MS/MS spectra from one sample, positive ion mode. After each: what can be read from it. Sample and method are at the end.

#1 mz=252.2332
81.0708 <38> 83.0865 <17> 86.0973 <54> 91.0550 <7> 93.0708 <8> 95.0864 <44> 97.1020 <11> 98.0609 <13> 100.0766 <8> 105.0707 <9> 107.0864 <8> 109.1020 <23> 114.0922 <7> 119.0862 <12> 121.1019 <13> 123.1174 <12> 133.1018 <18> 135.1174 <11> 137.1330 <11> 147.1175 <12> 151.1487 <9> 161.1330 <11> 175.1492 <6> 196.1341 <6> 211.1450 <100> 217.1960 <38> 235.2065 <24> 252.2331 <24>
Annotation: The ion is C16H30NO+. Estimated probability 1.00. Retention time: 6.6 min.
Peak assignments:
252.2331 = C16H30NO+ (precursor)
235.2065 = C16H27O+ loss of NH3
217.1960 = C16H25+ loss of H2O + NH3
175.1492 = C13H19+ loss of C3H11NO
151.1487 = C11H19+
137.1330 = C10H17+
135.1174 = C10H15+
133.1018 = C10H13+
123.1174 = C9H15+
121.1019 = C9H13+
119.0862 = C9H11+
114.0922 = C6H12NO+
109.1020 = C8H13+
107.0864 = C8H11+
105.0707 = C8H9+
100.0766 = C5H10NO+
98.0609 = C5H8NO+
97.1020 = C7H13+
95.0864 = C7H11+
93.0708 = C7H9+
91.0550 = C7H7+
86.0973 = C5H12N+
83.0865 = C6H11+
81.0708 = C6H9+

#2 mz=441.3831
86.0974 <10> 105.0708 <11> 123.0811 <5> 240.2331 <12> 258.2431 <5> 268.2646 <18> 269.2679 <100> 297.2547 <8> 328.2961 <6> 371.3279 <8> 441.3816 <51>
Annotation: Small ions: 123.0811 C8H11O+, 105.0708 C8H9+, 86.0974 C5H12N+. Retention time: 6.6 min.

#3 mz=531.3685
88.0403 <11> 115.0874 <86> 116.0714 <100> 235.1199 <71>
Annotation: Small ions: 116.0714 C5H10NO2+, 115.0874 C5H11N2O+, 88.0403 C3H6NO2+. Retention time: 6.6 min.

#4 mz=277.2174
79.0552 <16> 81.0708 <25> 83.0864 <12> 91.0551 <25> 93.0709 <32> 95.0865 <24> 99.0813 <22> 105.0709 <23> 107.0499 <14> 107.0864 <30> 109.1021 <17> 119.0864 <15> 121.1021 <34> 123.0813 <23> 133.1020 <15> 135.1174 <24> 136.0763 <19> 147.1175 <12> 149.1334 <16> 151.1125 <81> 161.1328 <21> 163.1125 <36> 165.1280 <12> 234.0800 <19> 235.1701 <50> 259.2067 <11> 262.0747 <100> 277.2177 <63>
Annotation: Precursor loses H2O to 259.2067, C3H6 to 235.1701. Small ions: 165.1280 C11H17O+, 163.1125 C11H15O+, 161.1328 C12H17+, 151.1125 C10H15O+, 149.1334 C11H17+, 147.1175 C11H15+, 135.1174 C10H15+, 133.1020 C10H13+, 123.0813 C8H11O+, 121.1021 C9H13+, 119.0864 C9H11+, 109.1021 C8H13+, 107.0864 C8H11+, 107.0499 C7H7O+, 105.0709 C8H9+, 99.0813 C6H11O+, 95.0865 C7H11+, 93.0709 C7H9+, 91.0551 C7H7+, 83.0864 C6H11+, 81.0708 C6H9+, 79.0552 C6H7+. Possible markers: 91.0551 (benzyl or tropylium). Retention time: 6.6 min.

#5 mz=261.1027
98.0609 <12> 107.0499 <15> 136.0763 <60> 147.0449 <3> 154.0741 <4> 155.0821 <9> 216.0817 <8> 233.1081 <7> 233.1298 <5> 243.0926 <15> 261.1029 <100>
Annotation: C17H13N2O+; most likely C17H12N2O as [M+H]+. No structure assigned. Retention time: 6.6 min.

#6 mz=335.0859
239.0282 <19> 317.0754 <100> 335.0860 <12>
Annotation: C19H15N2O2S+; most likely C19H14N2O2S as [M+H]+. No structure assigned. Estimated probability 0.73. Retention time: 6.5 min.
Peak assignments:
335.0860 = C19H15N2O2S+ (precursor)
317.0754 = C19H13N2OS+ loss of H2O
239.0282 = C13H7N2OS+ loss of C6H8O

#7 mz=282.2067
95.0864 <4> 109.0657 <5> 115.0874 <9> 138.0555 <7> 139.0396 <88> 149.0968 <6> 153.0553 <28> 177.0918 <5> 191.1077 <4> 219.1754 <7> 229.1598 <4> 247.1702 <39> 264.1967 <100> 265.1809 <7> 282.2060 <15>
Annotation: Ion formula probably C16H28NO3+. Estimated probability 0.83. Retention time: 6.6 min.
Peak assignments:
282.2060 = C16H28NO3+ (precursor)
265.1809 = C16H25O3+ loss of NH3
264.1967 = C16H26NO2+ loss of H2O
247.1702 = C16H23O2+ loss of H2O + NH3
229.1598 = C16H21O+ loss of 2 H2O + NH3
219.1754 = C15H23O+ loss of CH5NO2
153.0553 = C8H9O3+
149.0968 = C10H13O+
139.0396 = C7H7O3+
138.0555 = C7H8NO2+
109.0657 = C7H9O+
95.0864 = C7H11+

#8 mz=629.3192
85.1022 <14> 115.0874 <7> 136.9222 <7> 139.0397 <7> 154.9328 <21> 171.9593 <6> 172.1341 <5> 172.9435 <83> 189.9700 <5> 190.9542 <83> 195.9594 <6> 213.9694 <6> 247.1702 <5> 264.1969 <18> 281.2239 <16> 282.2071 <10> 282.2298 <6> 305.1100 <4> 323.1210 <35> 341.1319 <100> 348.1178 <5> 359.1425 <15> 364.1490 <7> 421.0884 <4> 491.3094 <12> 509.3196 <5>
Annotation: Small ions: 172.1341 C9H18NO2+, 139.0397 C7H7O3+, 115.0874 C5H11N2O+, 85.1022 C6H13+. Retention time: 6.6 min.

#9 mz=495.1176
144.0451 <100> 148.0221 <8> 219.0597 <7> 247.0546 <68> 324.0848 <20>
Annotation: Formula candidates: C26H20N2NaO7+ (97% of fragment height); C24H23N4O4S2+ (100% of fragment height). Retention time: 6.7 min.

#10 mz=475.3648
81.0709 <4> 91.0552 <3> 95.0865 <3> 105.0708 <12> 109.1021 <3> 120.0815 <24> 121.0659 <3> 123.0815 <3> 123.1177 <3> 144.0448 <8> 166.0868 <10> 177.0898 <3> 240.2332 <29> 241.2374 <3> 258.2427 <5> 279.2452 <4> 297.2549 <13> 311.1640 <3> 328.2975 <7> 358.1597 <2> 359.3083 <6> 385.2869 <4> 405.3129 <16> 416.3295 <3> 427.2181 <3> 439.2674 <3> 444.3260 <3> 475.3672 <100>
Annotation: C27H47N4O3+; most likely C27H46N4O3 as [M+H]+. No structure assigned. Estimated probability 0.81. Retention time: 6.6 min.
Peak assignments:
475.3672 = C27H47N4O3+ (precursor)
444.3260 = C26H42N3O3+ loss of CH5N
416.3295 = C25H42N3O2+ loss of C2H5NO
405.3129 = C24H41N2O3+ loss of C3H6N2
385.2869 = C24H37N2O2+ loss of C3H10N2O
359.3083 = C23H39N2O+
328.2975 = C18H38N3O2+
297.2549 = C17H33N2O2+
279.2452 = C17H31N2O+
240.2332 = C15H30NO+
177.0898 = C9H11N3O+•
166.0868 = C9H12NO2+
144.0448 = C9H6NO+
123.1177 = C9H15+
123.0815 = C8H11O+
121.0659 = C8H9O+
120.0815 = C8H10N+
109.1021 = C8H13+
105.0708 = C8H9+
95.0865 = C7H11+
91.0552 = C7H7+
81.0709 = C6H9+
Structure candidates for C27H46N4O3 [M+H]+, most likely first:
CN=C(NC)NCCCCCCCCCCCCCCC(=O)NC(Cc1ccccc1)C(=O)O (in silico) (0.12)
other (0.88)

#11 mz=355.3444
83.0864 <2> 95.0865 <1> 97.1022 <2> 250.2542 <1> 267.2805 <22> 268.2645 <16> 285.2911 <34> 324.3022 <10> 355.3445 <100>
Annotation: Precursor loses CH5N to 324.3022. Small ions: 97.1022 C7H13+, 83.0864 C6H11+. Formula candidates: C20H43N4O+ (94% of fragment height). Retention time: 6.5 min.

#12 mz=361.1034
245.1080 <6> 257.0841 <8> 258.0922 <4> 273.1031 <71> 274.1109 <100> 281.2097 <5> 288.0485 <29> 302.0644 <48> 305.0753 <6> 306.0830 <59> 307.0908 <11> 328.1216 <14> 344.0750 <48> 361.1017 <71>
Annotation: Formula candidates: C21H17N2O2S+ (93% of fragment height). Retention time: 6.4 min.

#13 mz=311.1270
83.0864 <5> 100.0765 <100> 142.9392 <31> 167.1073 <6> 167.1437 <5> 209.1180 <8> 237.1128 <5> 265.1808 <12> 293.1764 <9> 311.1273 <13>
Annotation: Small ions: 100.0765 C5H10NO+, 83.0864 C6H11+. Retention time: 6.5 min.

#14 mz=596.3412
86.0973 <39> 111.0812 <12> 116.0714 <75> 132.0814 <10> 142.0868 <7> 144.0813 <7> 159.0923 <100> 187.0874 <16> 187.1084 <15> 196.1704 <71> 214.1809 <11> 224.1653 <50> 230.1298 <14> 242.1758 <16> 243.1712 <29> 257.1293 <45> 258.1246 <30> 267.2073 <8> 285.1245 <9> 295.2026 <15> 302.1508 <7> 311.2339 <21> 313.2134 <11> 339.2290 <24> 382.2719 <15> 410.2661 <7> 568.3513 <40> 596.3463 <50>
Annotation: Small ions: 159.0923 C10H11N2+, 144.0813 C10H10N+, 142.0868 C7H12NO2+, 132.0814 C9H10N+, 116.0714 C5H10NO2+, 111.0812 C7H11O+, 86.0973 C5H12N+. Possible markers: 159.0923 (tryptophan immonium), 86.0973 (leucine or isoleucine immonium). Retention time: 6.4 min.

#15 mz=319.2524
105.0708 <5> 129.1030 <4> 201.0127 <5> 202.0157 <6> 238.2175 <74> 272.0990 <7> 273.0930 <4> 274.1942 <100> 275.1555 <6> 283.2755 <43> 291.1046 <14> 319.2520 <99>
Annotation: Precursor loses HCl to 283.2755, C2H7N to 274.1942. Retention time: 6.7 min.

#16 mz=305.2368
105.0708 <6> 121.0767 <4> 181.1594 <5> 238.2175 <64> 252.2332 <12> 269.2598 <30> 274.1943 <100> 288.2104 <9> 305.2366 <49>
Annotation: Precursor loses CH5N to 274.1943, HCl to 269.2598. Small ions: 105.0708 C8H9+. Retention time: 6.6 min.

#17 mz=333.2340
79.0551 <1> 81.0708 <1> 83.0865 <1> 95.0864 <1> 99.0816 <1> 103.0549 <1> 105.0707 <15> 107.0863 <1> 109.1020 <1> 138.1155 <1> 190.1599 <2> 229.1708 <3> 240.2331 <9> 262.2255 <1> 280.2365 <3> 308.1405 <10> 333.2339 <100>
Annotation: C23H29N2+; most likely C23H28N2 as [M+H]+. No structure assigned. Retention time: 6.6 min.

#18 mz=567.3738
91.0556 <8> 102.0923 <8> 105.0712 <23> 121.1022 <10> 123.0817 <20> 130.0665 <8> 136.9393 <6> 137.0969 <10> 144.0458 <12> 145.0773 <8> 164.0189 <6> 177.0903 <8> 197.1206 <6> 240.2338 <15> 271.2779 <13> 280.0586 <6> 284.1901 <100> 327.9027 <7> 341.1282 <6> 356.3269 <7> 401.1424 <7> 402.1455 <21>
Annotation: Possibly a dimer of the ion at 284.1901. Small ions: 145.0773 C9H9N2+, 137.0969 C9H13O+, 123.0817 C8H11O+, 121.1022 C9H13+, 102.0923 C5H12NO+. Retention time: 6.7 min.

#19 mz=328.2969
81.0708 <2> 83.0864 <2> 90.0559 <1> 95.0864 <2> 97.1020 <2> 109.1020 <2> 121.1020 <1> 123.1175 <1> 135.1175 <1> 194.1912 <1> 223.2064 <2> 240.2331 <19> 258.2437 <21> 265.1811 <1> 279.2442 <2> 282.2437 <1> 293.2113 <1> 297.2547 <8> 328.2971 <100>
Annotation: Precursor loses CH5N to 297.2547. Small ions: 135.1175 C10H15+, 123.1175 C9H15+, 109.1020 C8H13+, 97.1020 C7H13+, 95.0864 C7H11+, 83.0864 C6H11+, 81.0708 C6H9+. Formula candidates: C18H38N3O2+ (91% of fragment height). Retention time: 6.5 min.

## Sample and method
Listed for the study as a whole: Epicoccum, Bacillus
Instrument: Q Exactive
Preparation in this study: Crude extracts of 1 L cultures grown for 1 week; analysed on a Q Exactive mass spectrometer.
Material: crude extract of culture
Time: 1 week
Title: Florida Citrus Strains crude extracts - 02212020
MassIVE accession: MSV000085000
